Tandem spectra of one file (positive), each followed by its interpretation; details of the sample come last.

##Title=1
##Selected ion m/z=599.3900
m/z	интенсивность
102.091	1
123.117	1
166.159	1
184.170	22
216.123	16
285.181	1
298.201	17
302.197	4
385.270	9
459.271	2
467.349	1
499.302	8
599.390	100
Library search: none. Ranked ion formulas (unconfirmed): C31H55N2O9+ 0.67. Assuming C31H55N2O9+: main product ions: 499.302 C25H43N2O8+, 467.349 C26H47N2O5+, 459.271 C22H39N2O8+, 385.270 C20H37N2O5+, 302.197 C15H28NO5+, 298.201 C16H28NO4+, 285.181 C14H25N2O4+, 216.123 C10H18NO4+, 184.170 C11H22NO+, 166.159 C11H20N+, 123.117 C9H15+, 102.091 C5H12NO+. tR 4.5 min.

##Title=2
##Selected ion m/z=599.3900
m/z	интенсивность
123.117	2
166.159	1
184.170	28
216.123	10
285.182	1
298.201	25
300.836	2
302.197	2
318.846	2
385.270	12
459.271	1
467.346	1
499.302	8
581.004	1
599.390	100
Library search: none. Ranked ion formulas (unconfirmed): C31H55N2O9+ 0.57. Assuming C31H55N2O9+: peaks explained: 499.302 C25H43N2O8+, 467.346 C26H47N2O5+, 459.271 C22H39N2O8+, 385.270 C20H37N2O5+, 302.197 C15H28NO5+, 298.201 C16H28NO4+, 285.182 C14H25N2O4+, 216.123 C10H18NO4+, 184.170 C11H22NO+, 166.159 C11H20N+, 123.117 C9H15+. tR 4.7 min.

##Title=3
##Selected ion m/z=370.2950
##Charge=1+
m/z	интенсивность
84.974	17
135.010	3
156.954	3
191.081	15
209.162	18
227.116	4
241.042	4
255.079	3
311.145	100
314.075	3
Tentative composition C21H40NO4+. A better scan would help confirm this. Much of the strong signal is not assigned to this ion. tR 5.0 min.

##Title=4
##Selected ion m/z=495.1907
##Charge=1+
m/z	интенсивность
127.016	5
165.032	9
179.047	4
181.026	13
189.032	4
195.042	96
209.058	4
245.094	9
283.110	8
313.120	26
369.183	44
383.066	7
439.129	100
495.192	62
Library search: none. Ranked ion formulas (unconfirmed): C21H37O9P2+ 0.82. Top candidate: [M+H]+ of C21H36O9P2. Assuming C21H37O9P2+: fragments: 439.129 C17H29O9P2+, 383.066 C13H21O9P2+, 369.183 C19H30O5P+, 313.120 C15H22O5P+, 283.110 C14H20O4P+, 245.094 C11H18O4P+, 195.042 C6H12O5P+, 181.026 C5H10O5P+, 179.047 C6H12O4P+, 165.032 C5H10O4P+, 127.016 C2H8O4P+. Mass differences fit C4H8 to 439.129. tR 4.6 min.

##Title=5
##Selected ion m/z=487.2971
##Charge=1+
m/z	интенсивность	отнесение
319.109	17	C17H20O4P+ loss of C12H24
375.172	100	C21H28O4P+ loss of C8H16
431.235	14	C25H36O4P+ loss of C4H8
[M+H]+ of C29H43O4P; best candidate, uncertain: CC(C)(C)c1cc2c(c(C(C)(C)C)c1)OP(=O)(O)Oc1c(cc(C(C)(C)C)cc1C(C)(C)C)C2. Class: Organic phosphoric acids and derivatives. Estimated probability 0.52. tR 4.9 min.
Possible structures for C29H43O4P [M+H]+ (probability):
  CC(C)(C)c1cc2c(c(C(C)(C)C)c1)OP(=O)(O)Oc1c(cc(C(C)(C)C)cc1C(C)(C)C)C2 0.52
  none of these 0.48

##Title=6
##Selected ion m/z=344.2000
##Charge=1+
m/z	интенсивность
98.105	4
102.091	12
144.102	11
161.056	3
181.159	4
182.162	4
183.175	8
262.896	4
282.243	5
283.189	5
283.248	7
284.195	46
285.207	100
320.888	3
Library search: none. Formula: undetermined. Low-mass fragments fit 144.102 C7H14NO2+, 102.091 C5H12NO+. tR 3.9 min.

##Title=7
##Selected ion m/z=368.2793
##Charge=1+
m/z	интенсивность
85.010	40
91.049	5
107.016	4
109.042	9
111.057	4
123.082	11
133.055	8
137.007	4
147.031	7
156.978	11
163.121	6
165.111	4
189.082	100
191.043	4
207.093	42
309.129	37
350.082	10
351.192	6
Tentative composition C21H38NO4+. A better scan would help confirm this. Much of the strong signal is not assigned to this ion. tR 4.1 min.

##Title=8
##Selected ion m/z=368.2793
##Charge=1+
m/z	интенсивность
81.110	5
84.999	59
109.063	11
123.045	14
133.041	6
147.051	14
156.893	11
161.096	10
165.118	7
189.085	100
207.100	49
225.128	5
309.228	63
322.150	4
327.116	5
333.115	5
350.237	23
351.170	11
Ion formula C21H38NO4+; adduct and structure open. A better scan would help confirm this. Much of the strong signal is not assigned to this ion. tR 4.4 min.

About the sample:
Source: Homo sapiens
Mass spectrometer: LTQ Velos ETD
Study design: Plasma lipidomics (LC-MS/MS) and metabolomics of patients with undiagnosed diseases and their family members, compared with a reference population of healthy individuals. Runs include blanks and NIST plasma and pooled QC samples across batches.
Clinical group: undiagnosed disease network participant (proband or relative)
Method: LC-MS/MS lipidomics, positive mode
Material: blood plasma
Data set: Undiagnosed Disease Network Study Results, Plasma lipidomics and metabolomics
